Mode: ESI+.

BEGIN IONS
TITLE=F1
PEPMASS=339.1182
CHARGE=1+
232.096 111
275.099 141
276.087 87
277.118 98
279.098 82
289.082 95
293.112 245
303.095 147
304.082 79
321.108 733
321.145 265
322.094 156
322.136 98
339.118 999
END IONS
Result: C15H19N2O7+; most likely C15H18N2O7 as [M+H]+. No structure assigned. Estimated probability 0.86. Observed at 1.9 min.
Peak formulas, by exact mass: 339.118 C15H19N2O7+ precursor | 321.108 C15H17N2O6+ (loss of H2O) | 304.082 C15H14NO6+ (loss of H2O + NH3) | 289.082 C14H13N2O5+ (loss of CH6O2) | 279.098 C13H15N2O5+ (loss of C2H4O2) | 277.118 C14H17N2O4+ (loss of CH2O3) | 276.087 C14H14NO5+ (loss of CH5NO2) | 275.099 C11H17NO7+• | 232.096 C13H14NO3+ (loss of C2H5NO4)

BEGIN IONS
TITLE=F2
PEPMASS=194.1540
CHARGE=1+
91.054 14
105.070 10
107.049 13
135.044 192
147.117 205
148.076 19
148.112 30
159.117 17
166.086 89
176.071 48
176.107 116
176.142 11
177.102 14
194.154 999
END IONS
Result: C12H20NO+; most likely C12H19NO as [M+H]+. No structure assigned. Observed at 2.0 min.

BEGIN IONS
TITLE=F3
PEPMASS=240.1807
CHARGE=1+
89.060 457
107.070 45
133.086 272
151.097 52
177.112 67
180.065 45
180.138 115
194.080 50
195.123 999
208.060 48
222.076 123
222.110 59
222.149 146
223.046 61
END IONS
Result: C10H26NO5+; most likely C10H22O5 as [M+NH4]+. No structure assigned. A better scan would help confirm this. Estimated probability 0.85. Observed at 1.8 min.
Peak formulas, by exact mass: 195.123 C8H19O5+ (loss of C2H7N) | 177.112 C8H17O4+ (loss of C2H9NO) | 151.097 C6H15O4+ (loss of C4H11NO) | 107.070 C4H11O3+ (loss of C6H15NO2) | 89.060 C4H9O2+ (loss of C6H17NO3)

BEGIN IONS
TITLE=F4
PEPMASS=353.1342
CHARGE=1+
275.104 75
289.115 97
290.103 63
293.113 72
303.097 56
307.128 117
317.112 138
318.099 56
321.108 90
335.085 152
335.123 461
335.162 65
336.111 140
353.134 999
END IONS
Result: Best ion formula, uncertain: C16H21N2O7+. Estimated probability 0.60. Observed at 2.0 min.
Peak formulas, by exact mass: 353.134 C16H21N2O7+ precursor | 335.123 C16H19N2O6+ (loss of H2O) | 321.108 C15H17N2O6+ (loss of CH4O) | 317.112 C16H17N2O5+ (loss of 2 H2O) | 307.128 C15H19N2O5+ (loss of CH2O2) | 303.097 C15H15N2O5+ (loss of CH6O2) | 293.113 C14H17N2O5+ (loss of C2H4O2) | 290.103 C15H16NO5+ (loss of CH5NO2) | 289.115 C12H19NO7+•

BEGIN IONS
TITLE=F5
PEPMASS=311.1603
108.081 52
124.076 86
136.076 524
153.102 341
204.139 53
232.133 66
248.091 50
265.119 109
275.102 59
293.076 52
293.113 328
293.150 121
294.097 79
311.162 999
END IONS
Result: Mass differences fit H2O to 293.150, C2H6O to 265.119. By mass alone: 153.102 C8H13N2O+, 136.076 C8H10NO+, 124.076 C7H10NO+, 108.081 C7H10N+. Possible markers: 136.076 (tyrosine immonium). Observed at 1.9 min.

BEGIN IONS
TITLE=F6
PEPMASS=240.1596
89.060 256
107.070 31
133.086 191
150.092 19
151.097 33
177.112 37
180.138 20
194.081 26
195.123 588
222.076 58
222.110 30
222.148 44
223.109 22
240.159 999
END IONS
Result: The ion is C13H22NO3+. A better scan would help confirm this. Observed at 1.6 min.

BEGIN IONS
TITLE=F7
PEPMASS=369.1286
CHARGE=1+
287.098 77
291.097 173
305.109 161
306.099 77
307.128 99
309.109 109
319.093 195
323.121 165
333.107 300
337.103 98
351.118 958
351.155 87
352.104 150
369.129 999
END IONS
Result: Best ion formula, uncertain: C16H21N2O8+. A better scan would help confirm this. Estimated probability 0.85. Observed at 1.9 min.
Peak formulas, by exact mass: 369.129 C16H21N2O8+ precursor | 352.104 C16H18NO8+ (loss of NH3) | 351.118 C16H19N2O7+ (loss of H2O) | 337.103 C15H17N2O7+ (loss of CH4O) | 319.093 C15H15N2O6+ (loss of CH6O2) | 309.109 C14H17N2O6+ (loss of C2H4O2) | 307.128 C15H19N2O5+ (loss of CH2O3) | 291.097 C14H15N2O5+ (loss of C2H6O3)

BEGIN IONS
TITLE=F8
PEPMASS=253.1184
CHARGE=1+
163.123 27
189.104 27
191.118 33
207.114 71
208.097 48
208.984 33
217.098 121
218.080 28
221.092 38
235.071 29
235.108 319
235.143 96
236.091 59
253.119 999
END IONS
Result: C12H17N2O4+; most likely C12H16N2O4 as [M+H]+. No structure assigned. Estimated probability 0.85. Observed at 2.0 min.
Peak formulas, by exact mass: 253.119 C12H17N2O4+ precursor | 236.091 C12H14NO4+ (loss of NH3) | 235.108 C12H15N2O3+ (loss of H2O) | 221.092 C11H13N2O3+ (loss of CH4O) | 218.080 C12H12NO3+ (loss of H2O + NH3) | 217.098 C12H13N2O2+ (loss of 2 H2O) | 208.097 C11H14NO3+ (loss of CH3NO) | 207.114 C11H15N2O2+ (loss of CH2O2) | 191.118 C11H15N2O+ (loss of CH2O3) | 163.123 C10H15N2+ (loss of C2H2O4)

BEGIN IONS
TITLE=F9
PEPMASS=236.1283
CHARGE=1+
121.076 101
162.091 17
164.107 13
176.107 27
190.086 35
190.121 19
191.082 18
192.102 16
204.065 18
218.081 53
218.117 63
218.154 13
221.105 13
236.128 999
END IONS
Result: The ion is C13H18NO3+. Estimated probability 0.99. Observed at 1.8 min.
Peak formulas, by exact mass: 236.128 C13H18NO3+ precursor | 221.105 C12H15NO3+• | 218.117 C13H16NO2+ (loss of H2O) | 192.102 C11H14NO2+ (loss of C2H4O) | 190.086 C11H12NO2+ (loss of C2H6O) | 176.107 C11H14NO+ (loss of C2H4O2) | 164.107 C10H14NO+ (loss of C3H4O2) | 162.091 C10H12NO+ (loss of C3H6O2)

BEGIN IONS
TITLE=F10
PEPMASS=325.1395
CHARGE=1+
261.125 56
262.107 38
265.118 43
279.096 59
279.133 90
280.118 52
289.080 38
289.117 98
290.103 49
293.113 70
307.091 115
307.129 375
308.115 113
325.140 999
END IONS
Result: C15H21N2O6+; most likely C15H20N2O6 as [M+H]+. No structure assigned. Estimated probability 0.74. Observed at 2.2 min.
Peak formulas, by exact mass: 325.140 C15H21N2O6+ precursor | 307.129 C15H19N2O5+ (loss of H2O) | 293.113 C14H17N2O5+ (loss of CH4O) | 290.103 C15H16NO5+ (loss of H2O + NH3) | 280.118 C14H18NO5+ (loss of CH3NO) | 279.133 C14H19N2O4+ (loss of CH2O2) | 265.118 C13H17N2O4+ (loss of C2H4O2) | 262.107 C14H16NO4+ (loss of CH5NO2)

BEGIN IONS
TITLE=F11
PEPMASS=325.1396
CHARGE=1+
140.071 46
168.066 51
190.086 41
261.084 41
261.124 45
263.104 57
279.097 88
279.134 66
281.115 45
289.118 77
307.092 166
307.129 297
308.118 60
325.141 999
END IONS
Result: C15H21N2O6+; most likely C15H20N2O6 as [M+H]+. No structure assigned. Estimated probability 0.76. Observed at 1.6 min.
Peak formulas, by exact mass: 325.141 C15H21N2O6+ precursor | 307.129 C15H19N2O5+ (loss of H2O) | 289.118 C15H17N2O4+ (loss of 2 H2O) | 279.134 C14H19N2O4+ (loss of CH2O2) | 279.097 C13H15N2O5+ (loss of C2H6O) | 263.104 C13H15N2O4+ (loss of C2H6O2) | 261.124 C14H17N2O3+ (loss of CH2O2 + H2O) | 190.086 C11H12NO2+ (loss of C4H9NO4) | 168.066 C8H10NO3+ (loss of C7H11NO3) | 140.071 C7H10NO2+ (loss of C8H11NO4)

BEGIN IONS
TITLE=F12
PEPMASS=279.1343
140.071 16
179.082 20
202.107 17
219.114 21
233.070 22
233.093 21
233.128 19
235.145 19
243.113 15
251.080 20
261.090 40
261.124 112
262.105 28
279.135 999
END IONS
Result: Best ion formula, uncertain: C14H19N2O4+. Estimated probability 0.54. Observed at 1.7 min.
Peak formulas, by exact mass: 279.135 C14H19N2O4+ precursor | 261.124 C14H17N2O3+ (loss of H2O) | 243.113 C14H15N2O2+ (loss of 2 H2O) | 235.145 C13H19N2O2+ (loss of CO2) | 233.128 C13H17N2O2+ (loss of CH2O2) | 233.093 C12H13N2O3+ (loss of C2H6O) | 219.114 C12H15N2O2+ (loss of C2H4O2) | 202.107 C9H16NO4+ (loss of C5H3N) | 179.082 C9H11N2O2+ (loss of C5H8O2) | 140.071 C7H10NO2+ (loss of C7H9NO2)

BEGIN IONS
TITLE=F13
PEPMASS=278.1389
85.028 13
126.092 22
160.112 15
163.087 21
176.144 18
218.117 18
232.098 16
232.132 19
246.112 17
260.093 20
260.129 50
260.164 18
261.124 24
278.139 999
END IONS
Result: C15H20NO4+; most likely C15H19NO4 as [M+H]+. No structure assigned. Estimated probability 0.78. Observed at 2.0 min.
Peak formulas, by exact mass: 278.139 C15H20NO4+ precursor | 260.129 C15H18NO3+ (loss of H2O) | 246.112 C14H16NO3+ (loss of CH4O) | 232.098 C13H14NO3+ (loss of C2H6O) | 218.117 C13H16NO2+ (loss of C2H4O2) | 176.144 C12H18N+ (loss of C3H2O4) | 160.112 C11H14N+ (loss of C4H6O4) | 126.092 C7H12NO+ (loss of C8H8O3) | 85.028 C4H5O2+ (loss of C11H15NO2)

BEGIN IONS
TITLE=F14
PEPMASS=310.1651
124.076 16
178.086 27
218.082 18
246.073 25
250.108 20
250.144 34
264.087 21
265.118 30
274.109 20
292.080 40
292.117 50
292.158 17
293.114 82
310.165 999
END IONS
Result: Best ion formula, uncertain: C16H24NO5+. Observed at 1.9 min.

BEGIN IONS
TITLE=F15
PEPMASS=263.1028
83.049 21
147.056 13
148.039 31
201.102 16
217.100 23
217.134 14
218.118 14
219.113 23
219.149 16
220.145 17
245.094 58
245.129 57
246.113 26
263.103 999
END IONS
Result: The ion is C13H15N2O4+. Observed at 1.6 min.

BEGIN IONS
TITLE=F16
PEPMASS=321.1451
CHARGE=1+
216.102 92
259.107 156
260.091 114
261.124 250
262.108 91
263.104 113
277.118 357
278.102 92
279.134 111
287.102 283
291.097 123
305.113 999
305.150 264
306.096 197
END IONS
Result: Best ion formula, uncertain: C16H21N2O5+. A better scan would help confirm this. Estimated probability 0.67. Observed at 2.1 min.
Peak formulas, by exact mass: 305.113 C15H17N2O5+ (loss of CH4) | 291.097 C14H15N2O5+ (loss of C2H6) | 287.102 C15H15N2O4+ (loss of CH6O) | 279.134 C14H19N2O4+ (loss of C2H2O) | 278.102 C14H16NO5+ (loss of C2H5N) | 277.118 C14H17N2O4+ (loss of C2H4O) | 263.104 C13H15N2O4+ (loss of C3H6O) | 262.108 C14H16NO4+ (loss of C2H5NO) | 261.124 C14H17N2O3+ (loss of C2H4O2) | 260.091 C14H14NO4+ (loss of C2H7NO) | 216.102 C13H14NO2+ (loss of C3H7NO3)

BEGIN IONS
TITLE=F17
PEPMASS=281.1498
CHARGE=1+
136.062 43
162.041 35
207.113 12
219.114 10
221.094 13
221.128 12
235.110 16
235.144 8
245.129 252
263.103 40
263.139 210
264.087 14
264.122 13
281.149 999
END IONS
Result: The ion is C14H21N2O4+. A better scan would help confirm this. Estimated probability 0.93. Observed at 2.2 min.
Peak formulas, by exact mass: 281.149 C14H21N2O4+ precursor | 263.139 C14H19N2O3+ (loss of H2O) | 245.129 C14H17N2O2+ (loss of 2 H2O) | 221.128 C12H17N2O2+ (loss of C2H4O2) | 207.113 C11H15N2O2+ (loss of C3H6O2)

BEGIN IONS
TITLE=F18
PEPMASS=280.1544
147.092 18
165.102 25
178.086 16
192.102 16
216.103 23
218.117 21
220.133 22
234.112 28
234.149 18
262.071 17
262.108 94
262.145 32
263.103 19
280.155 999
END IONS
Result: Best ion formula, uncertain: C15H22NO4+. Observed at 2.1 min.

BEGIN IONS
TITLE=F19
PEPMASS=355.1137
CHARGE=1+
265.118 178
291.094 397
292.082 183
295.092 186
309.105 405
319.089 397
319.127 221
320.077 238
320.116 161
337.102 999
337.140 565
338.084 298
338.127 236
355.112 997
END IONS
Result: Best ion formula, uncertain: C15H19N2O8+. Estimated probability 0.75. Observed at 1.7 min.
Peak formulas, by exact mass: 355.112 C15H19N2O8+ precursor | 337.102 C15H17N2O7+ (loss of H2O) | 320.077 C15H14NO7+ (loss of H2O + NH3) | 295.092 C13H15N2O6+ (loss of C2H4O2) | 292.082 C14H14NO6+ (loss of CH5NO2) | 291.094 C11H17NO8+• | 265.118 C13H17N2O4+ (loss of C2H2O4)

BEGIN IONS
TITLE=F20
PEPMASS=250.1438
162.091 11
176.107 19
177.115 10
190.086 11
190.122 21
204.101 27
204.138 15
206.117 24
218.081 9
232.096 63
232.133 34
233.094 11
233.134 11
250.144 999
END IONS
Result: The ion is C14H20NO3+. Estimated probability 1.00. Observed at 2.0 min.
Peak formulas, by exact mass: 250.144 C14H20NO3+ precursor | 232.133 C14H18NO2+ (loss of H2O) | 206.117 C12H16NO2+ (loss of C2H4O) | 204.138 C13H18NO+ (loss of CH2O2) | 204.101 C12H14NO2+ (loss of C2H6O) | 190.122 C12H16NO+ (loss of C2H4O2) | 190.086 C11H12NO2+ (loss of C3H8O) | 176.107 C11H14NO+ (loss of C3H6O2) | 162.091 C10H12NO+ (loss of C4H8O2)

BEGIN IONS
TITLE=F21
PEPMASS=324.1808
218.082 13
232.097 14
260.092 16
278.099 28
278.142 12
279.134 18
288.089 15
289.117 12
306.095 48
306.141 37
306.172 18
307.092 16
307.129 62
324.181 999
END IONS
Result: Best ion formula, uncertain: C17H26NO5+. Another ion of the same compound would help confirm this. Observed at 2.2 min.

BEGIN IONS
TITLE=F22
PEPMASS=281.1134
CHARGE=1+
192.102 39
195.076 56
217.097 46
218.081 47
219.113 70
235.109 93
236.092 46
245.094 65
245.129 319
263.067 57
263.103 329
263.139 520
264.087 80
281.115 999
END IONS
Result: Best ion formula, uncertain: C13H17N2O5+. Another ion of the same compound would help confirm this. Observed at 1.7 min.

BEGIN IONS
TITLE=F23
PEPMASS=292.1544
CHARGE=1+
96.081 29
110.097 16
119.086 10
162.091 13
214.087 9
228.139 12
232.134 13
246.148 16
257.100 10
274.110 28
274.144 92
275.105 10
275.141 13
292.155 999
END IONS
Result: C16H22NO4+; most likely C16H21NO4 as [M+H]+. No structure assigned. Estimated probability 0.90. Observed at 2.2 min.
Peak formulas, by exact mass: 292.155 C16H22NO4+ precursor | 274.144 C16H20NO3+ (loss of H2O) | 232.134 C14H18NO2+ (loss of C2H4O2) | 228.139 C15H18NO+ (loss of CH2O2 + H2O) | 214.087 C13H12NO2+ (loss of C3H10O2) | 162.091 C10H12NO+ (loss of C6H10O3) | 119.086 C9H11+ (loss of C7H11NO4) | 110.097 C7H12N+ (loss of C9H10O4) | 96.081 C6H10N+ (loss of C10H12O4)

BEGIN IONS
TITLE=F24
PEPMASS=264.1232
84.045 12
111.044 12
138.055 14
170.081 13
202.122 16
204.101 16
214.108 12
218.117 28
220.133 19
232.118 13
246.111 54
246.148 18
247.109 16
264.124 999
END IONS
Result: The ion is C14H18NO4+. Estimated probability 1.00. Observed at 1.8 min.
Peak formulas, by exact mass: 264.124 C14H18NO4+ precursor | 220.133 C13H18NO2+ (loss of CO2) | 218.117 C13H16NO2+ (loss of CH2O2) | 214.108 C10H16NO4+ (loss of C4H2) | 202.122 C13H16NO+ (loss of CH2O3) | 170.081 C8H12NO3+ (loss of C6H6O) | 138.055 C7H8NO2+ (loss of C7H10O2) | 111.044 C6H7O2+ (loss of C8H11NO2) | 84.045 C4H6NO+ (loss of C10H12O3)

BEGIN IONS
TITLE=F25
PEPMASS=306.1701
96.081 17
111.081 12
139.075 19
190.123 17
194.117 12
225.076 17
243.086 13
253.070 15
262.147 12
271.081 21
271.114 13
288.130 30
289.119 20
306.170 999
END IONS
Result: Best ion formula, uncertain: C17H24NO4+. Estimated probability 0.59. Observed at 2.3 min.
Peak formulas, by exact mass: 306.170 C17H24NO4+ precursor | 194.117 C11H16NO2+ (loss of C6H8O2) | 190.123 C12H16NO+ (loss of C5H8O3) | 139.075 C8H11O2+ (loss of C9H13NO2) | 111.081 C7H11O+ (loss of C10H13NO3) | 96.081 C6H10N+

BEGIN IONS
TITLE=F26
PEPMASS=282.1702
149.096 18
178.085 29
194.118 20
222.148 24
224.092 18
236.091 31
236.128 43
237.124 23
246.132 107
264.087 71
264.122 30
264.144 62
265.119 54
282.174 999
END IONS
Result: Mass differences fit C2H6O to 236.128, C2H4O2 to 222.148. By mass alone: 149.096 C10H13O+. Observed at 2.1 min.

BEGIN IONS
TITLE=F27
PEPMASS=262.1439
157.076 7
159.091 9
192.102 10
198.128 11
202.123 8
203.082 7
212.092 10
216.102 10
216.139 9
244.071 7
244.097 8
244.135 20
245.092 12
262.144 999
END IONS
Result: C15H20NO3+; most likely C15H19NO3 as [M+H]+. No structure assigned. Estimated probability 0.76. Observed at 1.8 min.
Peak formulas, by exact mass: 262.144 C15H20NO3+ precursor | 216.139 C14H18NO+ (loss of CH2O2) | 216.102 C13H14NO2+ (loss of C2H6O) | 202.123 C13H16NO+ (loss of C2H4O2) | 198.128 C14H16N+ (loss of CH2O2 + H2O) | 192.102 C11H14NO2+ (loss of C4H6O)
Candidates for C15H19NO3 [M+H]+, with the chance of each: Ximoprofen, CC(C(=O)O)c1ccc(C2CCCC(=NO)C2)cc1 12% | Cc1cc(N2C3CCC2CC(O)C3)ccc1C(=O)O 3% | other 85%

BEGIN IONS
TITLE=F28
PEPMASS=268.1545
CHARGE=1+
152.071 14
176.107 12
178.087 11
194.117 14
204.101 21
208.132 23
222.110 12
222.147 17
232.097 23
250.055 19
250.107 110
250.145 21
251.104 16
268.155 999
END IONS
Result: The ion is C14H22NO4+. Another ion of the same compound would help confirm this. Observed at 1.8 min.

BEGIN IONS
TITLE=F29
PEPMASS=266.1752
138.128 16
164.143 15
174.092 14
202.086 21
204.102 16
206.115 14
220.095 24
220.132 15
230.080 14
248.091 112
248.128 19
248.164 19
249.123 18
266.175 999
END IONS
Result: The ion is C15H24NO3+. A better scan would help confirm this. Observed at 1.8 min.

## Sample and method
Source given for the study: environmental samples
MS platform: Q Exactive
Run details: material: seawater dissolved organic matter extract; extract: PPL solid-phase extraction, methanol eluate
Study: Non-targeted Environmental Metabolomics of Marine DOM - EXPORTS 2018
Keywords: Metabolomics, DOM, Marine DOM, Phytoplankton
